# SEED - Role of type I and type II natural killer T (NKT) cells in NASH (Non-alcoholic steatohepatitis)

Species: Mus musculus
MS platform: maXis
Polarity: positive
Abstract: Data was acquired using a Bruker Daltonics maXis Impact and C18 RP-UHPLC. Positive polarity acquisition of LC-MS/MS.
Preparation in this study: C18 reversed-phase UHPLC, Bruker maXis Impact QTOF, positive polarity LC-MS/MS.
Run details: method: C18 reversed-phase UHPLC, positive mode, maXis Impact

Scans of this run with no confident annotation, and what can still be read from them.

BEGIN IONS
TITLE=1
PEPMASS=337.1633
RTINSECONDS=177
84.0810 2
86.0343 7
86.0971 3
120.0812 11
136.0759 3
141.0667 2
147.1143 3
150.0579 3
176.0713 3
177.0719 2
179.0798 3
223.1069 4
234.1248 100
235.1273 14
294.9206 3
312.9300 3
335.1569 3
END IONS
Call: Fragments with one fitting formula: 120.0812 C8H10N+.

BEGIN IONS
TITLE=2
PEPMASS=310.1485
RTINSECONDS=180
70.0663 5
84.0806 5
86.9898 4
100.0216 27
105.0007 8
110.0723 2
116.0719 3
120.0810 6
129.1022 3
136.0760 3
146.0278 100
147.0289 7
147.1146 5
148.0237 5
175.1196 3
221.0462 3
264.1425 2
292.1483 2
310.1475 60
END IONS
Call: Tentative composition C16H24NO3S+. This scan alone may not settle the call. Estimated probability 0.74.
Peak formulas, by exact mass: m/z 310.1475 C16H24NO3S+ precursor | m/z 146.0278 C5H8NO2S+ loss of C11H16O | m/z 120.0810 C8H10N+ loss of C8H14O3S | m/z 105.0007 C3H5O2S+ | m/z 100.0216 C4H6NS+ | m/z 86.9898 C3H3OS+ | m/z 84.0806 C5H10N+ | m/z 70.0663 C4H8N+
Ranked candidates for C16H23NO3S [M+H]+: CCC(C)(C)c1ccc(OCC2NC(C(=O)O)CS2)cc1 (0.21) | Cc1ccc(C(C)(C)C)c(OCC2NC(C(=O)O)CS2)c1 (0.04) | other (0.75)

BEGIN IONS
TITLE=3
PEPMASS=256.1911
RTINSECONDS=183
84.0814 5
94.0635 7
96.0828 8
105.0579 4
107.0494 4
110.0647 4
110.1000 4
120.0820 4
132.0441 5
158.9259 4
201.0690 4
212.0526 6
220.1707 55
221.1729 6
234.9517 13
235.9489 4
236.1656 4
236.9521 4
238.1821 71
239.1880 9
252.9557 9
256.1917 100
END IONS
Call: Tentative composition C14H26NO3+. Estimated probability 0.64.
Peak formulas, by exact mass: m/z 256.1917 C14H26NO3+ precursor | m/z 238.1821 C14H24NO2+ loss of H2O | m/z 220.1707 C14H22NO+ loss of 2 H2O | m/z 120.0820 C8H10N+ loss of C6H16O3 | m/z 107.0494 C7H7O+ loss of C7H19NO2 | m/z 84.0814 C5H10N+ loss of C9H16O3

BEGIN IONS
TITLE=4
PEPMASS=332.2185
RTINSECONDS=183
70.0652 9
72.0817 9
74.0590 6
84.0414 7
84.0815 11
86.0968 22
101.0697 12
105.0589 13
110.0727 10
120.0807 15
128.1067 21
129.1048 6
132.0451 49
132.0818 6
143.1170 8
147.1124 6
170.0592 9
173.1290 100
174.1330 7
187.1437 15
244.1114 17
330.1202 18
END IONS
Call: C15H30N3O5+; most likely C15H29N3O5 as [M+H]+. No structure assigned. Estimated probability 0.92.
Peak formulas, by exact mass: m/z 187.1437 C9H19N2O2+ loss of C6H11NO3 | m/z 173.1290 C8H17N2O2+ loss of C7H13NO3 | m/z 147.1124 C6H15N2O2+ loss of C9H15NO3 | m/z 132.0818 C9H10N+ | m/z 132.0451 C8H6NO+ | m/z 128.1067 C7H14NO+ | m/z 120.0807 C8H10N+ | m/z 86.0968 C5H12N+ | m/z 84.0815 C5H10N+ | m/z 72.0817 C4H10N+ | m/z 70.0652 C4H8N+
Ranked candidates for C15H29N3O5 [M+H]+: Thr-Val-Ile, CCC(C)C(NC(=O)C(NC(=O)C(N)C(C)O)C(C)C)C(=O)O (0.19) | Thr-Val-Leu, CC(C)CC(NC(=O)C(NC(=O)C(N)C(C)O)C(C)C)C(=O)O (0.17) | other (0.64)

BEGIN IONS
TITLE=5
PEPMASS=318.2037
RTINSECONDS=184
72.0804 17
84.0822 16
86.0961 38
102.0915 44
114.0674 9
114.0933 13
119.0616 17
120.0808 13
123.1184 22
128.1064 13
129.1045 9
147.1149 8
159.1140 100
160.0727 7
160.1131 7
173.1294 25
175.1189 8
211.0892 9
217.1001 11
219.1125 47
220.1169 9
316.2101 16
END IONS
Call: C14H28N3O5+; most likely C14H27N3O5 as [M+H]+. No structure assigned. This scan alone may not settle the call. Estimated probability 0.88.
Peak formulas, by exact mass: m/z 219.1125 C12H15N2O2+ loss of C2H13NO3 | m/z 173.1294 C8H17N2O2+ loss of C6H11NO3 | m/z 160.1131 C11H14N+ loss of C3H14N2O5 | m/z 160.0727 C5H10N3O3+ loss of C9H18O2 | m/z 159.1140 C7H15N2O2+ loss of C7H13NO3 | m/z 123.1184 C9H15+ loss of C5H13N3O5 | m/z 120.0808 C8H10N+ loss of C6H18N2O5 | m/z 119.0616 C7H7N2+ loss of C7H21NO5 | m/z 114.0674 C4H8N3O+ | m/z 102.0915 C5H12NO+ | m/z 86.0961 C5H12N+ | m/z 84.0822 C5H10N+ | m/z 72.0804 C4H10N+
Ranked candidates for C14H27N3O5 [M+H]+: Ser-Val-Leu, CC(C)CC(NC(=O)C(NC(=O)C(N)CO)C(C)C)C(=O)O (0.06) | Ser-Val-Ile, CCC(C)C(NC(=O)C(NC(=O)C(N)CO)C(C)C)C(=O)O (0.04) | Ser-Leu-Val, CC(C)CC(NC(=O)C(N)CO)C(=O)NC(C(=O)O)C(C)C (0.03) | other (0.87)

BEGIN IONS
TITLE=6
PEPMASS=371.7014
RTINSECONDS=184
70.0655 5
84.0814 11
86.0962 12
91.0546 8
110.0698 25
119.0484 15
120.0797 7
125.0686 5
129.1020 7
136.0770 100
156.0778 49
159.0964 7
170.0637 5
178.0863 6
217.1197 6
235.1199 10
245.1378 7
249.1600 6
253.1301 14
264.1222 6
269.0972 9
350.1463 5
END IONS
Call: Fragments with one fitting formula: 136.0770 C8H10NO+, 91.0546 C7H7+, 86.0962 C5H12N+, 84.0814 C5H10N+, 70.0655 C4H8N+. Possible markers: 136.0770 (tyrosine immonium).

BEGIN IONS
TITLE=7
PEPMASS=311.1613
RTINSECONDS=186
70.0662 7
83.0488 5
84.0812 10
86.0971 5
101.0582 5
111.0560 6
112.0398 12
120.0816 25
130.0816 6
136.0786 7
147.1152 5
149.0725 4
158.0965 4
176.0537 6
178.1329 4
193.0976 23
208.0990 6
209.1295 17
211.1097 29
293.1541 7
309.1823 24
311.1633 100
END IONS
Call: C15H23N2O5+; most likely C15H22N2O5 as [M+H]+. No structure assigned. Likely class: Carboxylic acids and derivatives. This scan alone may not settle the call. Estimated probability 0.91.
Peak formulas, by exact mass: m/z 311.1633 C15H23N2O5+ precursor | m/z 211.1097 C10H15N2O3+ loss of C5H8O2 | m/z 209.1295 C11H17N2O2+ loss of C4H6O3 | m/z 208.0990 C11H14NO3+ loss of C4H9NO2 | m/z 193.0976 C10H13N2O2+ loss of C5H10O3 | m/z 158.0965 C11H12N+ loss of C4H11NO5 | m/z 149.0725 C8H9N2O+ loss of C7H14O4 | m/z 120.0816 C8H10N+ loss of C7H13NO5 | m/z 112.0398 C5H6NO2+ loss of C10H17NO3 | m/z 111.0560 C5H7N2O+ | m/z 86.0971 C5H12N+ | m/z 84.0812 C5H10N+ | m/z 83.0488 C5H7O+ | m/z 70.0662 C4H8N+

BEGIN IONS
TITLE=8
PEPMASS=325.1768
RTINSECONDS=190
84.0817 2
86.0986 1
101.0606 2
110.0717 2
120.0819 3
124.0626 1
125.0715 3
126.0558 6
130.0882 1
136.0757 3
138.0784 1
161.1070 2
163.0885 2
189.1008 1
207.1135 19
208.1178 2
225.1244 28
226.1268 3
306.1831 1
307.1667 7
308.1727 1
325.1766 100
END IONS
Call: Tentative composition C16H25N2O5+. This scan alone may not settle the call. Estimated probability 0.60.
Peak formulas, by exact mass: m/z 325.1766 C16H25N2O5+ precursor | m/z 307.1667 C16H23N2O4+ loss of H2O | m/z 225.1244 C11H17N2O3+ loss of C5H8O2 | m/z 207.1135 C11H15N2O2+ loss of C5H10O3 | m/z 161.1070 C10H13N2+ loss of C6H12O5 | m/z 136.0757 C8H10NO+ loss of C8H15NO4 | m/z 126.0558 C6H8NO2+ loss of C10H17NO3 | m/z 125.0715 C6H9N2O+ | m/z 120.0819 C8H10N+ | m/z 101.0606 C5H9O2+ | m/z 84.0817 C5H10N+

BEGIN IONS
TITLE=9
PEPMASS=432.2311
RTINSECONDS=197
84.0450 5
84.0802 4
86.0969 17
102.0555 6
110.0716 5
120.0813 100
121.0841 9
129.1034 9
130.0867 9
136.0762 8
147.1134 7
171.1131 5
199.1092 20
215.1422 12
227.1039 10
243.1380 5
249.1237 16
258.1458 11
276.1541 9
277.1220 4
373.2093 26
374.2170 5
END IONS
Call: Fragments with one fitting formula: 129.1034 C6H13N2O+, 120.0813 C8H10N+, 102.0555 C4H8NO2+, 86.0969 C5H12N+, 84.0450 C4H6NO+. Possible markers: 120.0813 (phenylalanine immonium), 86.0969 (leucine or isoleucine immonium).

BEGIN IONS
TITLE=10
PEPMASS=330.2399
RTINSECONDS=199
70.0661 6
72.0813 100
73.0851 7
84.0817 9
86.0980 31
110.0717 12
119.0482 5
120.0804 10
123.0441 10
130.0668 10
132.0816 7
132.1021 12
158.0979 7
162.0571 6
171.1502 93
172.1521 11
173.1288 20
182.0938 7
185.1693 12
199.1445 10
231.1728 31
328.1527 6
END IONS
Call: C16H32N3O4+; most likely C16H31N3O4 as [M+H]+. No structure assigned. Estimated probability 0.94.
Peak formulas, by exact mass: m/z 231.1728 C11H23N2O3+ loss of C5H9NO | m/z 199.1445 C10H19N2O2+ loss of C6H13NO2 | m/z 173.1288 C8H17N2O2+ loss of C8H15NO2 | m/z 171.1502 C9H19N2O+ loss of C7H13NO3 | m/z 158.0979 C11H12N+ loss of C5H20N2O4 | m/z 132.1021 C6H14NO2+ loss of C10H18N2O2 | m/z 132.0816 C9H10N+ loss of C7H22N2O4 | m/z 123.0441 C7H7O2+ | m/z 120.0804 C8H10N+ | m/z 110.0717 C5H8N3+ | m/z 84.0817 C5H10N+ | m/z 72.0813 C4H10N+ | m/z 70.0661 C4H8N+
Ranked candidates for C16H31N3O4 [M+H]+: Val-Val-Leu, CC(C)CC(NC(=O)C(NC(=O)C(N)C(C)C)C(C)C)C(=O)O (0.29) | Val-Val-Ile, CCC(C)C(NC(=O)C(NC(=O)C(N)C(C)C)C(C)C)C(=O)O (0.18) | other (0.53)

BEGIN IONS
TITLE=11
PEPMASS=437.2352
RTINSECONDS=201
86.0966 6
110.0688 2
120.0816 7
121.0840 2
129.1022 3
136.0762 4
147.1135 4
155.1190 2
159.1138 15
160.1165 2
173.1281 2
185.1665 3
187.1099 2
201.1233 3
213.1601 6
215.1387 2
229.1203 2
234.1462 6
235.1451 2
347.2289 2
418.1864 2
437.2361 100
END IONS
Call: Fragments with one fitting formula: 155.1190 C8H15N2O+, 120.0816 C8H10N+, 86.0966 C5H12N+. Possible markers: 120.0816 (phenylalanine immonium), 86.0966 (leucine or isoleucine immonium).

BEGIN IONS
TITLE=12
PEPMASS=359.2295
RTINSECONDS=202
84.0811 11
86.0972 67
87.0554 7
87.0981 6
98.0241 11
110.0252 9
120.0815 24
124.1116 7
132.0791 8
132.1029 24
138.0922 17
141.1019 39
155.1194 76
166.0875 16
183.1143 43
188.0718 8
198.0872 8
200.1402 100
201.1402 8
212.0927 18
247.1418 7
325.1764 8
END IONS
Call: C16H31N4O5+; most likely C16H30N4O5 as [M+H]+. No structure assigned. Estimated probability 0.96.
Peak formulas, by exact mass: m/z 247.1418 C9H19N4O4+ loss of C7H12O | m/z 212.0927 C10H14NO4+ loss of C6H17N3O | m/z 201.1402 C13H17N2+ loss of C3H14N2O5 | m/z 200.1402 C9H18N3O2+ loss of C7H13NO3 | m/z 198.0872 C8H12N3O3+ loss of C8H19NO2 | m/z 188.0718 C11H10NO2+ loss of C5H21N3O3 | m/z 183.1143 C9H15N2O2+ loss of C7H16N2O3 | m/z 166.0875 C9H12NO2+ loss of C7H19N3O3 | m/z 155.1194 C8H15N2O+ | m/z 141.1019 C7H13N2O+ | m/z 138.0922 C8H12NO+ | m/z 132.1029 C6H14NO2+ | m/z 124.1116 C8H14N+ | m/z 120.0815 C8H10N+ | m/z 98.0241 C4H4NO2+ | m/z 87.0554 C3H7N2O+ | m/z 86.0972 C5H12N+ | m/z 84.0811 C5H10N+
Ranked candidates for C16H30N4O5 [M+H]+: Asn-Leu-Leu, CC(C)CC(NC(=O)C(CC(C)C)NC(=O)C(N)CC(N)=O)C(=O)O (0.30) | other (0.70)

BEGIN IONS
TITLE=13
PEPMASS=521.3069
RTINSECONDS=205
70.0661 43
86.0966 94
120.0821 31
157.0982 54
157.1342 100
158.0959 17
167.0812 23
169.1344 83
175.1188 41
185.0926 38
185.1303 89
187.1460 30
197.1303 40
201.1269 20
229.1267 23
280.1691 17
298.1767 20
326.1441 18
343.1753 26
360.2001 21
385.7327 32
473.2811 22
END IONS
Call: Fragments with one fitting formula: 120.0821 C8H10N+, 86.0966 C5H12N+, 70.0661 C4H8N+. Possible markers: 120.0821 (phenylalanine immonium), 86.0966 (leucine or isoleucine immonium), 70.0661 (proline immonium).

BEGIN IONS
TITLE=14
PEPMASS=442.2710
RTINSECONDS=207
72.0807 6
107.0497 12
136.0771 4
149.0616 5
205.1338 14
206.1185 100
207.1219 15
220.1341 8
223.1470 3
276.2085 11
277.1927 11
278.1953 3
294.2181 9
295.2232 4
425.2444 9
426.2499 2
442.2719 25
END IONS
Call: C25H36N3O4+; most likely C25H35N3O4 as [M+H]+. No structure assigned. Estimated probability 0.87.
Peak formulas, by exact mass: m/z 442.2719 C25H36N3O4+ precursor | m/z 425.2444 C25H33N2O4+ loss of NH3 | m/z 294.2181 C16H28N3O2+ loss of C9H8O2 | m/z 277.1927 C16H25N2O2+ loss of C9H11NO2 | m/z 276.2085 C16H26N3O+ loss of C9H10O3 | m/z 220.1341 C13H18NO2+ | m/z 206.1185 C12H16NO2+ | m/z 205.1338 C12H17N2O+ | m/z 136.0771 C8H10NO+ | m/z 107.0497 C7H7O+ | m/z 72.0807 C4H10N+
Ranked candidates for C25H35N3O4 [M+H]+: NCCCCN(CCCNC(=O)CCc1ccc(O)cc1)C(=O)CCc1ccc(O)cc1 (in silico) (0.11) | O=C(CCc1ccc(O)cc1)NCCCCNCCCNC(=O)CCc1ccc(O)cc1 (in silico) (0.05) | other (0.84)

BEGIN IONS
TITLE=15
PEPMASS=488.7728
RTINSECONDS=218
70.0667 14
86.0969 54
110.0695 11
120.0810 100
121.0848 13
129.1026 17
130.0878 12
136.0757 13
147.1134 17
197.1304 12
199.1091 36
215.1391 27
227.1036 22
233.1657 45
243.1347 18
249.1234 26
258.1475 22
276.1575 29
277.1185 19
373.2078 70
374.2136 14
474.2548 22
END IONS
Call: Fragments with one fitting formula: 130.0878 C6H12NO2+, 120.0810 C8H10N+, 86.0969 C5H12N+. Possible markers: 120.0810 (phenylalanine immonium), 86.0969 (leucine or isoleucine immonium).

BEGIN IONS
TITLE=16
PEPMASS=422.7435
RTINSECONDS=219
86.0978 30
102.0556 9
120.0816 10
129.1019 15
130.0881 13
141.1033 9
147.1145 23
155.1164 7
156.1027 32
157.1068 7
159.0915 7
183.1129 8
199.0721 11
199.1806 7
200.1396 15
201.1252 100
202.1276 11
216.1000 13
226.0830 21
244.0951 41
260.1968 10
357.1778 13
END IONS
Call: Fragments with one fitting formula: 141.1033 C7H13N2O+, 120.0816 C8H10N+, 102.0556 C4H8NO2+, 86.0978 C5H12N+. Possible markers: 86.0978 (leucine or isoleucine immonium).

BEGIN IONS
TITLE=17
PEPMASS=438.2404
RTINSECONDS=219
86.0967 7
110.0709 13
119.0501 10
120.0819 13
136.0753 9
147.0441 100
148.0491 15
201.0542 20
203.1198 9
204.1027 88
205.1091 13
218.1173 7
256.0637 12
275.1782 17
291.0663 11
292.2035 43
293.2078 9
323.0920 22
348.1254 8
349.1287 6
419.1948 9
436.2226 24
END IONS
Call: [M+H]+ of C25H31N3O4, probably Dicoumaroyl Spermidine, O=C(C=Cc1ccc(O)cc1)NCCCCNCCCNC(=O)C=Cc1ccc(O)cc1. Estimated probability 0.74.
Peak formulas, by exact mass: m/z 292.2035 C16H26N3O2+ loss of C9H6O2 | m/z 275.1782 C16H23N2O2+ loss of C9H9NO2 | m/z 218.1173 C13H16NO2+ (piece *CCCCNC(=O)C=Cc1ccc(O)cc1) | m/z 205.1091 C12H15NO2+• | m/z 204.1027 C12H14NO2+ (piece *CCCNC(=O)C=Cc1ccc(O)cc1) | m/z 203.1198 C12H15N2O+ | m/z 147.0441 C9H7O2+ coumaroyl acylium | m/z 136.0753 C8H10NO+ | m/z 120.0819 C8H10N+ | m/z 119.0501 C8H7O+ (piece *C=Cc1ccc(O)cc1) | m/z 110.0709 C5H8N3+ | m/z 86.0967 C5H12N+
Ranked candidates for C25H31N3O4 [M+H]+: Dicoumaroyl Spermidine, O=C(C=Cc1ccc(O)cc1)NCCCCNCCCNC(=O)C=Cc1ccc(O)cc1 (0.74) | O=C1CC(c2ccc(O)cc2)NCCCN(C(=O)C=Cc2ccc(O)cc2)CCCCN1 (0.07) | other (0.19)

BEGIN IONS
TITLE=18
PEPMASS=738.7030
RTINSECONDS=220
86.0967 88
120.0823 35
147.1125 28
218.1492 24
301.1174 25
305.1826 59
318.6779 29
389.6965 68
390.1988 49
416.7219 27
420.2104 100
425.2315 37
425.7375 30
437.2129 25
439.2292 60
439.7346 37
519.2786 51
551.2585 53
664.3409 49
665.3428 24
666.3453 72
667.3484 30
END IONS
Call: Fragments with one fitting formula: 147.1125 C6H15N2O2+, 120.0823 C8H10N+, 86.0967 C5H12N+. Possible markers: 120.0823 (phenylalanine immonium), 86.0967 (leucine or isoleucine immonium).

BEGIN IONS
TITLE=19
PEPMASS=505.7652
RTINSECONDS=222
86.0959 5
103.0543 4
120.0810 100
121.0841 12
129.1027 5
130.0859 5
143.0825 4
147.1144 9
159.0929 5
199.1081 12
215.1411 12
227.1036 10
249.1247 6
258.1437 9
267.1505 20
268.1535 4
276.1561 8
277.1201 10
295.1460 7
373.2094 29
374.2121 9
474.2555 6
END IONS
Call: Fragments with one fitting formula: 120.0810 C8H10N+, 86.0959 C5H12N+. Possible markers: 120.0810 (phenylalanine immonium).

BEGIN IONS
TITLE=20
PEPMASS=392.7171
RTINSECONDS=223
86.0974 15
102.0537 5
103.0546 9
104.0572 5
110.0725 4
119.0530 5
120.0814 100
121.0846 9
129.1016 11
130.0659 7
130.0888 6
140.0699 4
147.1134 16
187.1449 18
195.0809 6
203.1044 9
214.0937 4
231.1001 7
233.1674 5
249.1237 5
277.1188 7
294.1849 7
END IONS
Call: Fragments with one fitting formula: 130.0659 C9H8N+, 120.0814 C8H10N+, 103.0546 C8H7+, 86.0974 C5H12N+. Possible markers: 120.0814 (phenylalanine immonium), 86.0974 (leucine or isoleucine immonium).

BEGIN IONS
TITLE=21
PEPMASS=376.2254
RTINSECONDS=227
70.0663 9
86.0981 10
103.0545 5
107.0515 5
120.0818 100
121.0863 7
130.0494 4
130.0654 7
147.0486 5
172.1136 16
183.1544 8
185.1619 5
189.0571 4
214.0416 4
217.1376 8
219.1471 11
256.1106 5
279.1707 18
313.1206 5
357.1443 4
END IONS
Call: C20H30N3O4+; most likely C20H29N3O4 as [M+H]+. No structure assigned. Estimated probability 0.76.
Peak formulas, by exact mass: m/z 279.1707 C15H23N2O3+ loss of C5H7NO | m/z 172.1136 C12H14N+ | m/z 130.0654 C9H8N+ | m/z 130.0494 C5H8NO3+ | m/z 120.0818 C8H10N+ | m/z 103.0545 C8H7+ | m/z 70.0663 C4H8N+

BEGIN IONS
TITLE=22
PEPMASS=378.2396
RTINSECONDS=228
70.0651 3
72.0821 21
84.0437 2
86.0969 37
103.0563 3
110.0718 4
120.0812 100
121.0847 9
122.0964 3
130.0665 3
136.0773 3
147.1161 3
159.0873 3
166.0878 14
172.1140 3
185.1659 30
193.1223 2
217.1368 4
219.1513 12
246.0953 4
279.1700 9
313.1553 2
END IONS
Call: Tentatively Val-Ile-Phe, CCC(C)C(NC(=O)C(N)C(C)C)C(=O)NC(Cc1ccccc1)C(=O)O or a related isomer (C20H31N3O4, [M+H]+). Likely class: Polypeptides. Estimated probability 0.52.
Peak formulas, by exact mass: m/z 279.1700 C15H23N2O3+ loss of C5H9NO | m/z 219.1513 C13H19N2O+ loss of C7H13NO3 | m/z 185.1659 C10H21N2O+ loss of C10H11NO3 | m/z 166.0878 C9H12NO2+ | m/z 120.0812 C8H10N+ | m/z 86.0969 C5H12N+ | m/z 72.0821 C4H10N+
Ranked candidates for C20H31N3O4 [M+H]+: Val-Leu-Phe, CC(C)CC(NC(=O)C(N)C(C)C)C(=O)NC(Cc1ccccc1)C(=O)O (0.19) | Val-Ile-Phe, CCC(C)C(NC(=O)C(N)C(C)C)C(=O)NC(Cc1ccccc1)C(=O)O (0.08) | other (0.73)
